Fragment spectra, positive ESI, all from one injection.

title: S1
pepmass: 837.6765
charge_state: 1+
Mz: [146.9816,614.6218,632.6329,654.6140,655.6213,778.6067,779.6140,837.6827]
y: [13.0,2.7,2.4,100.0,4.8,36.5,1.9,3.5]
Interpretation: Likely the lipid SM 42:1;O2 (C47H95N2O6P, [M+Na]+). Eluted at 3813 s.
Assigned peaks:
146.9816 C2H5NaO4P+
654.6140 C42H81NNaO2+ (loss of C5H14NO4P)
778.6067 C44H86NNaO6P+ (loss of C3H9N)
837.6827 precursor

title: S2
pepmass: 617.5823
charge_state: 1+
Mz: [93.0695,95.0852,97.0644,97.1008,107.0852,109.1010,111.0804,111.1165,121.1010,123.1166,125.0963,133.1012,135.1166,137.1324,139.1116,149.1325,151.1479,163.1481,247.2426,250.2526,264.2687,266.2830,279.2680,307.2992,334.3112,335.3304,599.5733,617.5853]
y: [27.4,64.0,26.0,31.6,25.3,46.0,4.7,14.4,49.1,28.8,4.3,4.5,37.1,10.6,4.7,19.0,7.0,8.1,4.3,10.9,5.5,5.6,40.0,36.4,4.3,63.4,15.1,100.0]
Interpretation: Best ion formula, uncertain: C41H77O3+. This scan alone may not settle the call. Eluted at 3789 s.
Assigned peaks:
93.0695 C7H9+
95.0852 C7H11+
97.0644 C6H9O+
97.1008 C7H13+
107.0852 C8H11+
109.1010 C8H13+
111.0804 C7H11O+
111.1165 C8H15+
121.1010 C9H13+
123.1166 C9H15+
125.0963 C8H13O+
133.1012 C10H13+
135.1166 C10H15+
137.1324 C10H17+
139.1116 C9H15O+
149.1325 C11H17+
151.1479 C11H19+
163.1481 C12H19+
247.2426 C18H31+
279.2680 C19H35O+
307.2992 C21H39O+
335.3304 C23H43O+
599.5733 C41H75O2+ (loss of H2O)
617.5853 precursor

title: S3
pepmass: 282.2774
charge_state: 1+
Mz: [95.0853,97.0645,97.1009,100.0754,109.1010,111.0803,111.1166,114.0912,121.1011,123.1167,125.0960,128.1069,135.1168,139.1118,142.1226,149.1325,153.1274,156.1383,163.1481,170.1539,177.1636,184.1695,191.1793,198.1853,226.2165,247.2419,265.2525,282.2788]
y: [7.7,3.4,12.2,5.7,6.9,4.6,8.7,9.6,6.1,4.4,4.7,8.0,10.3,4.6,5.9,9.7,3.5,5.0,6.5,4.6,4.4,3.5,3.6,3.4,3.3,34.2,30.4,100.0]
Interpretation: A weak lead: FA 18:1 amide, C18H35NO, [M+H]+. Eluted at 3788 s.
Assigned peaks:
95.0853 C7H11+ (loss of C11H25NO)
97.0645 C6H9O+ (loss of C12H27N)
97.1009 C7H13+ (loss of C11H23NO)
100.0754 C5H10NO+ (loss of C13H26)
109.1010 C8H13+ (loss of C10H23NO)
111.0803 C7H11O+ (loss of C11H25N)
111.1166 C8H15+ (loss of C10H21NO)
114.0912 C6H12NO+ (loss of C12H24)
121.1011 C9H13+ (loss of C9H23NO)
123.1167 C9H15+ (loss of C9H21NO)
125.0960 C8H13O+ (loss of C10H23N)
128.1069 C7H14NO+ (loss of C11H22)
135.1168 C10H15+ (loss of C8H21NO)
139.1118 C9H15O+ (loss of C9H21N)
142.1226 C8H16NO+ (loss of C10H20)
149.1325 C11H17+ (loss of C7H19NO)
153.1274 C10H17O+ (loss of C8H19N)
156.1383 C9H18NO+ (loss of C9H18)
170.1539 C10H20NO+ (loss of C8H16)
184.1695 C11H22NO+ (loss of C7H14)
198.1853 C12H24NO+ (loss of C6H12)
226.2165 C14H28NO+ (loss of C4H8)
247.2419 C18H31+ (loss of H2O + NH3)
265.2525 C18H33O+ (loss of NH3)
282.2788 precursor

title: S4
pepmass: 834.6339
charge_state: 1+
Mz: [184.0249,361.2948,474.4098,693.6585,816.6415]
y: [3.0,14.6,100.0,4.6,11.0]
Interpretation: Ion formula C49H89NO7P+; adduct and structure open. This scan alone may not settle the call. Eluted at 3797 s.

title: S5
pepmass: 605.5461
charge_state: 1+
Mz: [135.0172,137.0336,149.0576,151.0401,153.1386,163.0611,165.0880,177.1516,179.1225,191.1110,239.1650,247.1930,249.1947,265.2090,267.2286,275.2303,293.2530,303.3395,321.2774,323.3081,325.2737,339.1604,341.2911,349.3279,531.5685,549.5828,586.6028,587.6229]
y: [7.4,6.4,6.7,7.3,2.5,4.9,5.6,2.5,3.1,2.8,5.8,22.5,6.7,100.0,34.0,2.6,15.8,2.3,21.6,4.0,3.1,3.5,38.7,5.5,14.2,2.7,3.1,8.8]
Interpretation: Ion formula C39H73O4+; adduct and structure open. This scan alone may not settle the call. Eluted at 3815 s.

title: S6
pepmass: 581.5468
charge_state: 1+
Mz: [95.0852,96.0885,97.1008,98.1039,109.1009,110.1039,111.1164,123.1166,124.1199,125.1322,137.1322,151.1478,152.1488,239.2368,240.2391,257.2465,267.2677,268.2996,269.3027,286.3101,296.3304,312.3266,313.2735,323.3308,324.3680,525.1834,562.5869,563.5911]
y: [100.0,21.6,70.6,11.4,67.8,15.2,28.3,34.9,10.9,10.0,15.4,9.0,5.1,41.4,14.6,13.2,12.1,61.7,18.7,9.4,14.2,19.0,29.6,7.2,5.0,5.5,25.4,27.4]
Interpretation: Best ion formula, uncertain: C37H73O4+. Eluted at 3817 s.
Assigned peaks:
95.0852 C7H11+
97.1008 C7H13+
109.1009 C8H13+
111.1164 C8H15+
123.1166 C9H15+
125.1322 C9H17+
137.1322 C10H17+
151.1478 C11H19+
239.2368 C16H31O+
257.2465 C16H33O2+
267.2677 C18H35O+
313.2735 C19H37O3+
323.3308 C22H43O+

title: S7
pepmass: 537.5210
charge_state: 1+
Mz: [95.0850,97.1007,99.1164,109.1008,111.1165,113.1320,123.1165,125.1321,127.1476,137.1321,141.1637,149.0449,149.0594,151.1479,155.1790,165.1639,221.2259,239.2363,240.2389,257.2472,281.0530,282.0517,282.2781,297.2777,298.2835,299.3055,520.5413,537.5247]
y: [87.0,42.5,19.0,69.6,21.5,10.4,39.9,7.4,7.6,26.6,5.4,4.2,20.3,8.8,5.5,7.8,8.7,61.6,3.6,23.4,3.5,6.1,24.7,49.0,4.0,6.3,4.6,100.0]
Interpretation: Tentative formulas, best first: C35H69O3+, score 0.85. If right, neutral C35H68O3, [M+H]+. If C35H69O3+: fragment formulas: 297.2777 C19H37O2+, 257.2472 C16H33O2+, 239.2363 C16H31O+, 221.2259 C16H29+, 165.1639 C12H21+, 155.1790 C11H23+, 151.1479 C11H19+, 141.1637 C10H21+, 137.1321 C10H17+, 127.1476 C9H19+, 125.1321 C9H17+, 123.1165 C9H15+, 113.1320 C8H17+, 111.1165 C8H15+, 109.1008 C8H13+, 99.1164 C7H15+, 97.1007 C7H13+, 95.0850 C7H11+. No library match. Eluted at 3802 s.

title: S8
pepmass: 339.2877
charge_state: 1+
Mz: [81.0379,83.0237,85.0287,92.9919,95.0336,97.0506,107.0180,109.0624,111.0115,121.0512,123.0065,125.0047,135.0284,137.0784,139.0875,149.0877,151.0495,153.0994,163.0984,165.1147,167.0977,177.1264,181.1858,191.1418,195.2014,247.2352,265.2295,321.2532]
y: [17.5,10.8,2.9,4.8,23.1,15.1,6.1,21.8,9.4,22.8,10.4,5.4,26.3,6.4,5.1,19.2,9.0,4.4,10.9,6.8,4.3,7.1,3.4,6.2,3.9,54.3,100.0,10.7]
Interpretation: Ion formula C21H39O3+; adduct and structure open. This scan alone may not settle the call. Much of the strong signal is not assigned to this ion. Eluted at 3820 s.

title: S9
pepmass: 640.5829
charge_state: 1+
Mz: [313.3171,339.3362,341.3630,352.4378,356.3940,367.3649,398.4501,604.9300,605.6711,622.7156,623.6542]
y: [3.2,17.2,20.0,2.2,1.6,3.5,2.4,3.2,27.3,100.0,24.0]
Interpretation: Best ion formula, uncertain: C39H78NO5+. This scan alone may not settle the call. Much of the strong signal is not assigned to this ion. Eluted at 3813 s.

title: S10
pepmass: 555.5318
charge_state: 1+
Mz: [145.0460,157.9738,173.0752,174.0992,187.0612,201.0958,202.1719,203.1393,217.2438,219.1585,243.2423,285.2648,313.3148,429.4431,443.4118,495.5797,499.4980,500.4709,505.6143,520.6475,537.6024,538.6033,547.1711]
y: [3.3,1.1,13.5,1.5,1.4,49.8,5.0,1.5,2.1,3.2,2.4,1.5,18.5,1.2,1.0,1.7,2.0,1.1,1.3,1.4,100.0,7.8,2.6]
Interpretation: Best ion formula, uncertain: C35H71O4+. This scan alone may not settle the call. Much of the strong signal is not assigned to this ion. Eluted at 3807 s.

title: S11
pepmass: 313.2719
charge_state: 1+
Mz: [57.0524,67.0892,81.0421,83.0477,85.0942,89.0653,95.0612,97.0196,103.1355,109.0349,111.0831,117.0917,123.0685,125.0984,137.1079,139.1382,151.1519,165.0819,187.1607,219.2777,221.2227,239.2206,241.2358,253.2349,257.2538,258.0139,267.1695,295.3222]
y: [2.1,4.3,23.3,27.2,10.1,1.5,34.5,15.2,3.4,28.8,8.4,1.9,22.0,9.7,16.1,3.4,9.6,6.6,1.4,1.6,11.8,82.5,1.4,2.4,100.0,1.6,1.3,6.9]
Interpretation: Best ion formula, uncertain: C19H37O3+. This scan alone may not settle the call. Much of the strong signal is not assigned to this ion. Eluted at 3808 s.

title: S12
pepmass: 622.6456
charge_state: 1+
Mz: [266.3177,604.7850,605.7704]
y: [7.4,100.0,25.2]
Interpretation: Ion formula C41H84NO2+; adduct and structure open. This scan alone may not settle the call. Eluted at 3787 s.

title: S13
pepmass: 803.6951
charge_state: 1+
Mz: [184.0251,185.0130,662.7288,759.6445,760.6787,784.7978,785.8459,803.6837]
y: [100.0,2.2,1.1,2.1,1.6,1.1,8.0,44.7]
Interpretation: Lipid SM 41:0;O2 (C46H95N2O6P, [M+H]+); chains and positions are not fixed. This scan alone may not settle the call. Eluted at 3786 s.

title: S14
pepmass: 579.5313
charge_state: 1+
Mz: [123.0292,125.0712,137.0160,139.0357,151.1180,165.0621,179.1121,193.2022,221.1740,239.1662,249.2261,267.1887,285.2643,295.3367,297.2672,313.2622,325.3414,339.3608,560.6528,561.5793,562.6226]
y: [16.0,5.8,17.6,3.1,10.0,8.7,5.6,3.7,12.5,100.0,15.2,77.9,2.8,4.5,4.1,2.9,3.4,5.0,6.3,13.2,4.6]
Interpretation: Ion formula C37H71O4+; adduct and structure open. This scan alone may not settle the call. Eluted at 3806 s.

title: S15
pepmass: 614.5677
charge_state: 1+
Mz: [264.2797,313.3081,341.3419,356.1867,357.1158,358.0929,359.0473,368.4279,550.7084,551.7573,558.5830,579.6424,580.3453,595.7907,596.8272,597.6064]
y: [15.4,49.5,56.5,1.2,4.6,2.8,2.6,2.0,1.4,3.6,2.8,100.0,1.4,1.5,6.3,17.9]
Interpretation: Ion formula C37H76NO5+; adduct and structure open. This scan alone may not settle the call. Eluted at 3804 s.

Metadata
Organism or sample type: Homo sapiens
Instrument: LTQ Orbitrap Velos
Preparation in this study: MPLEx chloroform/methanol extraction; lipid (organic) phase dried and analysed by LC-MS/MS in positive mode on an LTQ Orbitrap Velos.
Sample metadata: time: 18 hours; material: Calu-3 2B4 cells; treatment: mock infection; method: lipidomics, positive mode
Project: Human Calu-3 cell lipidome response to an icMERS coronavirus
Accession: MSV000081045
